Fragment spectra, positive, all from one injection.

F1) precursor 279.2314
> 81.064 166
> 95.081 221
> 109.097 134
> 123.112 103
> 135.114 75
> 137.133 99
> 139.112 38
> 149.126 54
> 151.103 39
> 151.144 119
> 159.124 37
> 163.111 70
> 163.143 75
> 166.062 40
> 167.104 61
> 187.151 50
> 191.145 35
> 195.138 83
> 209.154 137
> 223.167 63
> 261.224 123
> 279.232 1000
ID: The ion is C18H31O2+. Retention time: 4.4 min.

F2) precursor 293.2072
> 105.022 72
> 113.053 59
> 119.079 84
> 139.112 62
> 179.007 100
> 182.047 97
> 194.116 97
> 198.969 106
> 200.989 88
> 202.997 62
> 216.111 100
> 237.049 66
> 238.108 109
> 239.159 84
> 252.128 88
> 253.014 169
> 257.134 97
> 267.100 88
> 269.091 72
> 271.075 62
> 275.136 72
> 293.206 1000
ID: The ion is C16H30NaO3+. This ion alone may not settle the call. Retention time: 4.5 min.

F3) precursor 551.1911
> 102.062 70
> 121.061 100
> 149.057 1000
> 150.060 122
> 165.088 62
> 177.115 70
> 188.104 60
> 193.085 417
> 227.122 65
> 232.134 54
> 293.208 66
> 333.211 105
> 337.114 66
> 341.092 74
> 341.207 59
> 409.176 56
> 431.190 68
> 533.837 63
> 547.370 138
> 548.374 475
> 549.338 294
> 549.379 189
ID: The ion is C30H31O10+. A better scan would help confirm this. Much of the strong signal is not assigned to this ion. Retention time: 4.5 min.

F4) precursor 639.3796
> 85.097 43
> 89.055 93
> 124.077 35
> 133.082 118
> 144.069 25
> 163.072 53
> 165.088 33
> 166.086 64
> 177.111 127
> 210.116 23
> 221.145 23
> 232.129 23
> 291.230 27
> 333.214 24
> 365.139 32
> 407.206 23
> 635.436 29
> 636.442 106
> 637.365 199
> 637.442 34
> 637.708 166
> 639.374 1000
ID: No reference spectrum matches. No confident formula. Small ions: 124.077 C7H10NO+. Retention time: 4.5 min.

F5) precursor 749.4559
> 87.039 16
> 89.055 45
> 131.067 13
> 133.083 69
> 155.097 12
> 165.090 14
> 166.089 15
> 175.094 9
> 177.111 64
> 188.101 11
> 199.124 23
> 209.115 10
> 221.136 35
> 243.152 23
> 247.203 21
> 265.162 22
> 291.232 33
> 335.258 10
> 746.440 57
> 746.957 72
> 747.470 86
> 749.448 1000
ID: Ion formula probably C34H69O17+. Retention time: 4.6 min.

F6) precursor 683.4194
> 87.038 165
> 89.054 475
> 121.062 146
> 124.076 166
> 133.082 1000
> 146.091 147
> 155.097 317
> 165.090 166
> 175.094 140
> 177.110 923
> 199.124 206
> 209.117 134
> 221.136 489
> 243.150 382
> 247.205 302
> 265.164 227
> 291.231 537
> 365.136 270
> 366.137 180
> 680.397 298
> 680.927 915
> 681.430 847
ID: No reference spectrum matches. No confident formula. Small ions: 124.076 C7H10NO+. Retention time: 4.6 min.

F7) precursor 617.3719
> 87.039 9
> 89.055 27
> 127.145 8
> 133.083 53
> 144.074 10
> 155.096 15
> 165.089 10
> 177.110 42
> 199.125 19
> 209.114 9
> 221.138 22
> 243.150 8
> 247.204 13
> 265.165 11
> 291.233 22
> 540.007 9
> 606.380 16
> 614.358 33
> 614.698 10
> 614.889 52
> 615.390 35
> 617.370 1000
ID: Ion formula probably C28H57O14+. A better scan would help confirm this. Retention time: 4.6 min.

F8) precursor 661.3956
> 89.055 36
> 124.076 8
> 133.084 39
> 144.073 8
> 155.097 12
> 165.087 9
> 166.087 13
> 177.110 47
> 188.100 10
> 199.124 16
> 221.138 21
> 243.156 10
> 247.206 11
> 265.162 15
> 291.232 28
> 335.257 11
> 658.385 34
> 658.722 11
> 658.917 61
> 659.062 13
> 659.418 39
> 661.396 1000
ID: Ion formula probably C30H61O15+. Retention time: 4.6 min.

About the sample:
Source: Homo sapiens
Instrument: maXis
Study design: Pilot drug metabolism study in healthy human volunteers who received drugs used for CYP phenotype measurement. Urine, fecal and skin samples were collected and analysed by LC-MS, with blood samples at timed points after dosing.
Material: skin
Clinical group: healthy
Title: DrugMetabolism
Accession: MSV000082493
